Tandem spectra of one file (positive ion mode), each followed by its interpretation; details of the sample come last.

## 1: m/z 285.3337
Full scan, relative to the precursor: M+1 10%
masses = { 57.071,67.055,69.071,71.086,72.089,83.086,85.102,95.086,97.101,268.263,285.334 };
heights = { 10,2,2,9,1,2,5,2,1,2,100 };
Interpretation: Tentative composition C19H42N+. The selected precursor is its M+1 isotope peak. (p = 0.70). RT 14.0 min. CE 30.

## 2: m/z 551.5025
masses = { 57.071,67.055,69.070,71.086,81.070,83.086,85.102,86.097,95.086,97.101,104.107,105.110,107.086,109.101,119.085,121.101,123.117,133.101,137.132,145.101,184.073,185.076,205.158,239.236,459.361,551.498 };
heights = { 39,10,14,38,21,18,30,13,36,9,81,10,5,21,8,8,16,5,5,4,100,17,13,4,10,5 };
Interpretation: Fragments with one fitting formula: 123.117 C9H15+, 121.101 C9H13+, 119.085 C9H11+, 109.101 C8H13+, 104.107 C5H14NO+, 97.101 C7H13+, 95.086 C7H11+, 86.097 C5H12N+, 85.102 C6H13+, 83.086 C6H11+, 81.070 C6H9+, 71.086 C5H11+, 69.070 C5H9+, 67.055 C5H7+. Possible markers: 104.107 (choline). Formula: undetermined. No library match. The spectrum may be mixed. RT 14.0 min. CE 30.

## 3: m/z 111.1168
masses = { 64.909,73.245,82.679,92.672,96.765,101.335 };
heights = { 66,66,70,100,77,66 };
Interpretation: Tentative composition C8H15+. A better scan would help confirm this. Some main peaks are unassigned, so the spectrum may be mixed. RT 14.1 min. CE 30.

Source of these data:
Organism: Mus musculus
Mass spectrometer: Thermo Q Exactive Orbitrap
This injection: material: kidney; method: positive mode; strain: C57BL/6; time: day 21 after surgery; treatment: unilateral ischemia-reperfusion (UIR)
Data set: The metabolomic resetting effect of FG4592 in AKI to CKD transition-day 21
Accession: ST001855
